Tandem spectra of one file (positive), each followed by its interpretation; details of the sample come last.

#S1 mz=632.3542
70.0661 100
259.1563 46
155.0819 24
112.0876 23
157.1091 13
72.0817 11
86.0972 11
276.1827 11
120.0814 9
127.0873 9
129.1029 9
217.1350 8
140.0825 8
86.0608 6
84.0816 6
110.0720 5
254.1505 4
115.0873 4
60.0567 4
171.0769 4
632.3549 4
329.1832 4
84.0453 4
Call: By mass alone: 157.1091 C6H13N4O+, 155.0819 C7H11N2O2+, 140.0825 C6H10N3O+, 129.1029 C6H13N2O+, 127.0873 C6H11N2O+, 120.0814 C8H10N+, 112.0876 C5H10N3+, 86.0972 C5H12N+, 86.0608 C4H8NO+, 84.0816 C5H10N+. Elutes at 195 s.

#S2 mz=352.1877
159.1134 100 C7H15N2O2+
193.0979 63 C10H13N2O2+
136.0762 62 C8H10NO+
72.0817 53 C4H10N+
187.1084 30 C8H15N2O3+
166.0868 29 C9H12NO2+
120.0814 28 C8H10N+
86.0973 18 C5H12N+
70.0661 14 C4H8N+
253.1191 13 C12H17N2O4+ loss of C5H9NO
114.0919 9 C6H12NO+
60.0454 7 C2H6NO+
87.0562 7 C3H7N2O+
221.0928 6 C11H13N2O3+
132.1024 6 C6H14NO2+
Call: [M+H]+ of C17H25N3O5; a weak lead is Val-Ser-Phe, CC(C)C(N)C(=O)NC(CO)C(=O)NC(Cc1ccccc1)C(=O)O or something close to it. Confidence 0.69. Elutes at 198 s.
Structure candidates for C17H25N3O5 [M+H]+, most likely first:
- 0.69 Val-Ser-Phe, CC(C)C(N)C(=O)NC(CO)C(=O)NC(Cc1ccccc1)C(=O)O
- 0.04 Ser-Val-Phe, CC(C)C(NC(=O)C(N)CO)C(=O)NC(Cc1ccccc1)C(=O)O
- 0.27 other

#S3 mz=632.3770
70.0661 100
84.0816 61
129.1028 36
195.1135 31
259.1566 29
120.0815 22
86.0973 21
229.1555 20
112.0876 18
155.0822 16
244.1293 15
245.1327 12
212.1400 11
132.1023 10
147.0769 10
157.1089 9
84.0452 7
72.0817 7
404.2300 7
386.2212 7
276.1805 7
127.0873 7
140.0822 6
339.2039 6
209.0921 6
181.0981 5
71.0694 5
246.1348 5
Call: By mass alone: 157.1089 C6H13N4O+, 155.0822 C7H11N2O2+, 147.0769 C5H11N2O3+, 140.0822 C6H10N3O+, 132.1023 C6H14NO2+, 129.1028 C6H13N2O+, 127.0873 C6H11N2O+, 120.0815 C8H10N+, 112.0876 C5H10N3+, 86.0973 C5H12N+, 84.0816 C5H10N+, 84.0452 C4H6NO+. Often a marker: 120.0815 (phenylalanine immonium), 86.0973 (leucine or isoleucine immonium), 84.0816 (lysine or pipecolate immonium); isomers are possible. Elutes at 202 s.

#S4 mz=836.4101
244.1301 100 C10H18N3O4+
70.0661 62 C4H8N+
147.0769 26 C5H11N2O3+
251.1399 21 C13H19N2O3+
127.0872 15 C6H11N2O+
188.0927 13 C8H14NO4+
279.1352 11 C14H19N2O4+
233.1295 10 C13H17N2O2+
221.1294 9 C12H17N2O2+
155.0820 8 C7H11N2O2+
187.1083 7 C8H15N2O3+
227.1032 7 C10H15N2O4+
183.1497 6 C10H19N2O+
269.1508 5 C13H21N2O4+
249.1243 5 C13H17N2O3+
504.2484 5 C24H34N5O7+
261.1237 5 C14H17N2O3+
130.0502 4 C5H8NO3+
Call: Best ion formula, uncertain: C38H58N7O14+. Confidence 0.66. Elutes at 209 s.

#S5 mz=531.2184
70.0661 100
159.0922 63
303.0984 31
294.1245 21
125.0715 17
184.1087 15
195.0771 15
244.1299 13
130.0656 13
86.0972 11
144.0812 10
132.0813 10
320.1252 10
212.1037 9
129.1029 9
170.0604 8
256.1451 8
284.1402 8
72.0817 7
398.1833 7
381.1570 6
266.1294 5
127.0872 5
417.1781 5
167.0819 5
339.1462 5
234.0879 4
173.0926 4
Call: By mass alone: 159.0922 C10H11N2+, 144.0812 C10H10N+, 132.0813 C9H10N+, 130.0656 C9H8N+, 129.1029 C6H13N2O+, 127.0872 C6H11N2O+, 125.0715 C6H9N2O+, 86.0972 C5H12N+. Often a marker: 159.0922 (tryptophan immonium); isomers are possible. Elutes at 217 s.

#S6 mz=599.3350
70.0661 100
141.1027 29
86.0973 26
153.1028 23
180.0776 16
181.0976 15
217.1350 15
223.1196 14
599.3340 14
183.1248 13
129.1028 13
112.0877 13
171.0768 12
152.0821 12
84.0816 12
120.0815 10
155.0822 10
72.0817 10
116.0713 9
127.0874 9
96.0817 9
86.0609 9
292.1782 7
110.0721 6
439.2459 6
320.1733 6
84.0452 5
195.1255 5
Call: By mass alone: 171.0768 C7H11N2O3+, 155.0822 C7H11N2O2+, 153.1028 C8H13N2O+, 152.0821 C7H10N3O+, 141.1027 C7H13N2O+, 129.1028 C6H13N2O+, 127.0874 C6H11N2O+, 120.0815 C8H10N+, 116.0713 C5H10NO2+, 112.0877 C5H10N3+, 110.0721 C5H8N3+, 96.0817 C6H10N+, 86.0973 C5H12N+, 86.0609 C4H8NO+, 84.0816 C5H10N+, 84.0452 C4H6NO+. Often a marker: 86.0973 (leucine or isoleucine immonium); isomers are possible. Elutes at 222 s.

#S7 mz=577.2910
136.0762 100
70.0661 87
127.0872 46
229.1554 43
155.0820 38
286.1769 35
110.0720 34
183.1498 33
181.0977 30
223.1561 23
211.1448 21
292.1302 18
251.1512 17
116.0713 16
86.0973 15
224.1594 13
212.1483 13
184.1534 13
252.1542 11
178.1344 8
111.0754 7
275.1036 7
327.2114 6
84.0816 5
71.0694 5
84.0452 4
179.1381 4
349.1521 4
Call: By mass alone: 155.0820 C7H11N2O2+, 136.0762 C8H10NO+, 127.0872 C6H11N2O+, 116.0713 C5H10NO2+, 110.0720 C5H8N3+, 86.0973 C5H12N+, 84.0816 C5H10N+. Often a marker: 136.0762 (tyrosine immonium), 110.0720 (histidine immonium); isomers are possible. Elutes at 223 s.

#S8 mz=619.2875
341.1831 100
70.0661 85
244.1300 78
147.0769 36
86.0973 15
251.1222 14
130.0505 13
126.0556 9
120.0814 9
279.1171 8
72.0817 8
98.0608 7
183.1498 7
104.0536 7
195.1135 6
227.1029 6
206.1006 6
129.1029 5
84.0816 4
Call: By mass alone: 147.0769 C5H11N2O3+, 130.0505 C5H8NO3+, 126.0556 C6H8NO2+, 120.0814 C8H10N+, 98.0608 C5H8NO+, 86.0973 C5H12N+. Elutes at 224 s.

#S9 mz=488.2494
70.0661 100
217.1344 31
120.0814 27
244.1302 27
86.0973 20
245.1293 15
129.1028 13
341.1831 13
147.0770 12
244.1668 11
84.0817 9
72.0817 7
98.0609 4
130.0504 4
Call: By mass alone: 147.0770 C5H11N2O3+, 129.1028 C6H13N2O+, 120.0814 C8H10N+, 86.0973 C5H12N+. Often a marker: 120.0814 (phenylalanine immonium), 86.0973 (leucine or isoleucine immonium); isomers are possible. Elutes at 224 s.

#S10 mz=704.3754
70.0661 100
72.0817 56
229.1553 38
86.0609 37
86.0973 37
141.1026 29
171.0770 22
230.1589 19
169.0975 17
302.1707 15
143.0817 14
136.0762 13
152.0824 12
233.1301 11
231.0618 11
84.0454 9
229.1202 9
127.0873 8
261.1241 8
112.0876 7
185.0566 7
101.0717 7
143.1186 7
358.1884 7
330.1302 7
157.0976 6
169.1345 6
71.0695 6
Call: By mass alone: 171.0770 C7H11N2O3+, 169.1345 C9H17N2O+, 169.0975 C8H13N2O2+, 157.0976 C7H13N2O2+, 152.0824 C7H10N3O+, 143.1186 C7H15N2O+, 143.0817 C6H11N2O2+, 141.1026 C7H13N2O+, 136.0762 C8H10NO+, 127.0873 C6H11N2O+, 112.0876 C5H10N3+, 101.0717 C4H9N2O+, 86.0973 C5H12N+, 86.0609 C4H8NO+. Often a marker: 86.0973 (leucine or isoleucine immonium); isomers are possible. Elutes at 228 s.

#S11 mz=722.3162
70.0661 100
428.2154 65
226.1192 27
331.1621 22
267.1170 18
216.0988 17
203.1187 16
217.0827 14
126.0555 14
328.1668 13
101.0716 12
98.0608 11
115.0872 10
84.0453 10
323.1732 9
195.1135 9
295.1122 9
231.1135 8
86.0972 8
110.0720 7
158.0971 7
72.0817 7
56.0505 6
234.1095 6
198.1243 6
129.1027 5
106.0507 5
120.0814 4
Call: By mass alone: 158.0971 C11H12N+, 129.1027 C6H13N2O+, 126.0555 C6H8NO2+, 115.0872 C5H11N2O+, 110.0720 C5H8N3+, 101.0716 C4H9N2O+, 98.0608 C5H8NO+, 86.0972 C5H12N+, 84.0453 C4H6NO+. Elutes at 243 s.

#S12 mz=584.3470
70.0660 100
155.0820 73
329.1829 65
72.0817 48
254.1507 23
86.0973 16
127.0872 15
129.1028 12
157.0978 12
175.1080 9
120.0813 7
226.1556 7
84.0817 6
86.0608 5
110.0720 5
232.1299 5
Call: By mass alone: 157.0978 C7H13N2O2+, 155.0820 C7H11N2O2+, 129.1028 C6H13N2O+, 127.0872 C6H11N2O+, 120.0813 C8H10N+, 86.0973 C5H12N+, 86.0608 C4H8NO+, 84.0817 C5H10N+. Often a marker: 86.0973 (leucine or isoleucine immonium); isomers are possible. Elutes at 245 s.

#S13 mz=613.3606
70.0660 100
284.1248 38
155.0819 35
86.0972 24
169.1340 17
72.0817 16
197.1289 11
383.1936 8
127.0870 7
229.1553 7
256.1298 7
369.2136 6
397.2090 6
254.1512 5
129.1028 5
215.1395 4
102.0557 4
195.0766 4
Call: By mass alone: 169.1340 C9H17N2O+, 155.0819 C7H11N2O2+, 127.0870 C6H11N2O+, 86.0972 C5H12N+. Often a marker: 86.0972 (leucine or isoleucine immonium); isomers are possible. Elutes at 252 s.

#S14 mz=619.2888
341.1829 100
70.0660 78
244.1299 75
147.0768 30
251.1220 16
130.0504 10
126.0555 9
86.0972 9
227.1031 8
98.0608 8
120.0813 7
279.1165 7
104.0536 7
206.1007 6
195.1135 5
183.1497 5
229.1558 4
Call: By mass alone: 147.0768 C5H11N2O3+, 130.0504 C5H8NO3+, 126.0555 C6H8NO2+, 120.0813 C8H10N+, 98.0608 C5H8NO+, 86.0972 C5H12N+. Elutes at 255 s.

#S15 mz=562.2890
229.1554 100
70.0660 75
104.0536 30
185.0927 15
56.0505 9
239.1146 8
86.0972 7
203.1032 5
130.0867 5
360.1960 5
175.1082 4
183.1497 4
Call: By mass alone: 130.0867 C6H12NO2+, 86.0972 C5H12N+. Elutes at 259 s.

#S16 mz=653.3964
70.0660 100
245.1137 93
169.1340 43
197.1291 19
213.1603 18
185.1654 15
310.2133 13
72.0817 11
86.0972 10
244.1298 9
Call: By mass alone: 169.1340 C9H17N2O+, 86.0972 C5H12N+. Elutes at 264 s.

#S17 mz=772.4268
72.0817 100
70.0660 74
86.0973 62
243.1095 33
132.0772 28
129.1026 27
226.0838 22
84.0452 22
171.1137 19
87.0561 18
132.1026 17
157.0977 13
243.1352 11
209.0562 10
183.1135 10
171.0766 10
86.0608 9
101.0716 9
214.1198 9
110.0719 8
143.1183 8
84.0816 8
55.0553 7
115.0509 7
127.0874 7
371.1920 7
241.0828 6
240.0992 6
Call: By mass alone: 171.1137 C8H15N2O2+, 171.0766 C7H11N2O3+, 157.0977 C7H13N2O2+, 143.1183 C7H15N2O+, 132.1026 C6H14NO2+, 129.1026 C6H13N2O+, 127.0874 C6H11N2O+, 115.0509 C4H7N2O2+, 110.0719 C5H8N3+, 101.0716 C4H9N2O+, 87.0561 C3H7N2O+, 86.0973 C5H12N+, 86.0608 C4H8NO+, 84.0816 C5H10N+, 84.0452 C4H6NO+. Often a marker: 86.0973 (leucine or isoleucine immonium), 84.0452 (glutamate or glutamine fragment); isomers are possible. Elutes at 264 s.

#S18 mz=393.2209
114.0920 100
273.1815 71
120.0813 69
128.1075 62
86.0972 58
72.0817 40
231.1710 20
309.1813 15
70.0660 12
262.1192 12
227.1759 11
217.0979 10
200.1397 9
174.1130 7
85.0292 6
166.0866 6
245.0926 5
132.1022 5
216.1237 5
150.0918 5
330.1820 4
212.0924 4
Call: By mass alone: 174.1130 C8H16NO3+, 150.0918 C9H12NO+, 132.1022 C6H14NO2+, 128.1075 C7H14NO+, 120.0813 C8H10N+, 114.0920 C6H12NO+, 86.0972 C5H12N+, 85.0292 C4H5O2+. Often a marker: 120.0813 (phenylalanine immonium), 86.0972 (leucine or isoleucine immonium); isomers are possible. Elutes at 274 s.

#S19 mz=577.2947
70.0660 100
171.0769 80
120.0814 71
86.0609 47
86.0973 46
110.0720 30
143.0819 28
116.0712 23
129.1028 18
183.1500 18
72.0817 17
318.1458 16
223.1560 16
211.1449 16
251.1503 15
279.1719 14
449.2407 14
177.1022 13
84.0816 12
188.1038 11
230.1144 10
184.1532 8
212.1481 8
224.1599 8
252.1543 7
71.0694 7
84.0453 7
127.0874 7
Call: By mass alone: 171.0769 C7H11N2O3+, 143.0819 C6H11N2O2+, 129.1028 C6H13N2O+, 127.0874 C6H11N2O+, 120.0814 C8H10N+, 116.0712 C5H10NO2+, 110.0720 C5H8N3+, 86.0973 C5H12N+, 86.0609 C4H8NO+, 84.0816 C5H10N+, 84.0453 C4H6NO+. Often a marker: 120.0814 (phenylalanine immonium), 110.0720 (histidine immonium), 86.0973 (leucine or isoleucine immonium); isomers are possible. Elutes at 279 s.

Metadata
Instrument: Q Exactive
Study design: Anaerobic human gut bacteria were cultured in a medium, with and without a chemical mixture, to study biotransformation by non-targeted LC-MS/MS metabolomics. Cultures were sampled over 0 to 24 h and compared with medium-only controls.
Run details: run type: medium control; extract: methanol-water 1:1; method: C18 reverse phase, positive ESI, Q Exactive; time: 18 h; treatment: chemical mixture added
Data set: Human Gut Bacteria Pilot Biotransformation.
Tags: biotransformation, hamburger
